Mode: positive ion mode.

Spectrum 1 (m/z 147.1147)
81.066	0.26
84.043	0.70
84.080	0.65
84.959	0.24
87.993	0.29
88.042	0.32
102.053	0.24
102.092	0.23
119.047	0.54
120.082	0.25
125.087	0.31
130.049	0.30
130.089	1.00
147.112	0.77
Precursor loses NH3 to 130.089, C3H9N to 88.042. Ion formula probably C6H15N2O2+. Retention 0.6 min.

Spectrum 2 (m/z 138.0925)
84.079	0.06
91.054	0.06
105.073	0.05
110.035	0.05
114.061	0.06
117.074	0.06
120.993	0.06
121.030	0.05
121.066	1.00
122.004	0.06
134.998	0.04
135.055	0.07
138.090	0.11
Precursor loses NH3 to 121.066. Peaks explained: 121.066 C8H9O+, 91.054 C7H7+. Ion formula probably C8H12NO+. Retention 0.8 min.

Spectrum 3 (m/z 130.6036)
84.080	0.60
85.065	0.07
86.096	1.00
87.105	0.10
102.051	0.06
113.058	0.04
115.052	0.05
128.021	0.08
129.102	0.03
No confident match or formula. Retention 1.7 min.

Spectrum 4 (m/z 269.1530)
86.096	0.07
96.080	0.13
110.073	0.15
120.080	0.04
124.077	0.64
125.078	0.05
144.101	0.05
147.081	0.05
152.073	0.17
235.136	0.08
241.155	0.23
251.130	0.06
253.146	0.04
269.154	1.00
Ion formula probably C13H21N2O4+. A better scan would help confirm this. Retention 2.3 min.

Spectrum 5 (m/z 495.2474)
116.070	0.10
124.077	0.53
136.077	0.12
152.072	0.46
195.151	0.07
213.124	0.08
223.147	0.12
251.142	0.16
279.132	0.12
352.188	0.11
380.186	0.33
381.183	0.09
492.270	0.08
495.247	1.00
By mass alone: 116.070 C5H10NO2+. Tentative formulas, best first: C23H35N4O8+ (score 0.13, explains 86%). Retention 2.6 min.

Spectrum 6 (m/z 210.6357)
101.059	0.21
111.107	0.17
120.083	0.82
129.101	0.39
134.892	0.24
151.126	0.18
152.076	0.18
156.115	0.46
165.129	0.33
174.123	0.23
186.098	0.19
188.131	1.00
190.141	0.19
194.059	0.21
No annotation. Retention 2.6 min.

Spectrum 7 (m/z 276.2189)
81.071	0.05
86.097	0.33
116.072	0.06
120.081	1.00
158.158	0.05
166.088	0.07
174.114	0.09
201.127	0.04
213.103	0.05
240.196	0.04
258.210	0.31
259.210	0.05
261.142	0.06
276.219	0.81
Precursor loses H2O to 258.210. By mass alone: 116.072 C5H10NO2+, 86.097 C5H12N+. Possible markers: 86.097 (leucine or isoleucine immonium). Tentative formulas, best first: C14H30NO4+ (score 0.86, explains 64%). Top candidate: [M+H]+ of C14H29NO4. Retention 2.8 min.

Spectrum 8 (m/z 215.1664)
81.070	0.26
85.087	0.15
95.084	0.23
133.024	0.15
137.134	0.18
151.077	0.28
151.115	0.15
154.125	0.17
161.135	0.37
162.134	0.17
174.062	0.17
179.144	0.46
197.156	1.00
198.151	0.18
Precursor loses H2O to 197.156, 2 H2O to 179.144, 3 H2O to 161.135. By mass alone: 154.125 C9H16NO+, 137.134 C10H17+. Retention 2.8 min.

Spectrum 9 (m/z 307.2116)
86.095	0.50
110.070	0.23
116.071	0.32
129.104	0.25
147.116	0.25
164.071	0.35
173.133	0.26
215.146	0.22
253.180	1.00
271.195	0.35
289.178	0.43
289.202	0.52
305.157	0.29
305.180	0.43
Precursor loses H2O to 289.202, 3 H2O to 253.180. By mass alone: 116.071 C5H10NO2+. Retention 2.9 min.

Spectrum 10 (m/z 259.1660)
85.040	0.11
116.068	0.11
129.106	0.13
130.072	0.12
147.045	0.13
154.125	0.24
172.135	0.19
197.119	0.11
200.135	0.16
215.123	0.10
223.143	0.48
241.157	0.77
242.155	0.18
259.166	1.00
Precursor loses H2O to 241.157. Likely formula C12H22N2O4 ([M+H]+, ion C12H23N2O4+). A better scan would help confirm this. Retention 3.1 min.

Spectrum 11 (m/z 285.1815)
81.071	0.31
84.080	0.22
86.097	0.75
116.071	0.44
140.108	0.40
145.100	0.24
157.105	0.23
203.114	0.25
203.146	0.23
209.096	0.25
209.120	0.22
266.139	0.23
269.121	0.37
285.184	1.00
Ion formula probably C14H25N2O4+. A better scan would help confirm this. Retention 3.1 min.

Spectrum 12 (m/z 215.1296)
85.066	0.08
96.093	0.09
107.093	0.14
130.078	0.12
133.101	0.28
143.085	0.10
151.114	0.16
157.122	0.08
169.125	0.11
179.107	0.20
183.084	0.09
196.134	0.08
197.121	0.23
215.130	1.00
Precursor loses H2O to 197.121, CH2O2 to 169.125, CH2O2 + H2O to 151.114. Ion formula probably C11H19O4+. A better scan would help confirm this. Retention 3.2 min.

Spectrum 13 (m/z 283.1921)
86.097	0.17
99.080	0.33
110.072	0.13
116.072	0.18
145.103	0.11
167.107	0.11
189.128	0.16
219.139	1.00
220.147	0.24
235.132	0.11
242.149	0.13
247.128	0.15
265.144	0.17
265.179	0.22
By mass alone: 86.097 C5H12N+. Possible markers: 86.097 (leucine or isoleucine immonium). Retention 3.3 min.

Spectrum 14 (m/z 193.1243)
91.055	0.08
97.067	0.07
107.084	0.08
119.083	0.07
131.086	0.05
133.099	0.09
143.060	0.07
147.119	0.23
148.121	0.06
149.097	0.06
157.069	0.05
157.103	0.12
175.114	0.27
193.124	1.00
Precursor loses H2O to 175.114, 2 H2O to 157.103, CH2O2 to 147.119. By mass alone: 97.067 C6H9O+, 91.055 C7H7+. Possible markers: 91.055 (benzyl or tropylium). Tentative formulas, best first: C12H17O2+ (score 0.87, explains 48%). Retention 3.4 min.

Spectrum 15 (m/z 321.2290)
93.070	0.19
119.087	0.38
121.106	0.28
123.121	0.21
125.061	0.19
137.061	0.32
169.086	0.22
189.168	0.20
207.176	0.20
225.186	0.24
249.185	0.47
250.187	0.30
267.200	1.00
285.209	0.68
Precursor loses 2 H2O to 285.209, 3 H2O to 267.200. Ion formula probably C16H33O6+. Retention 3.5 min.

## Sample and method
Sample origin: Mus musculus
Mass spectrometer: maXis
Preparation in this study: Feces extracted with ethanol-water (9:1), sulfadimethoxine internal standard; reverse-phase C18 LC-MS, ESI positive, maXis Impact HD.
Genotype: Cd8a knockout
Extract: ethanol-water (9:1)
Strain: C57Bl/6
Antibiotics: none
Time: 6 months
Method: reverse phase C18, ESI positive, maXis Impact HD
Treatment: high-fat diet
Health: obese, CD8KO
Material: feces
Data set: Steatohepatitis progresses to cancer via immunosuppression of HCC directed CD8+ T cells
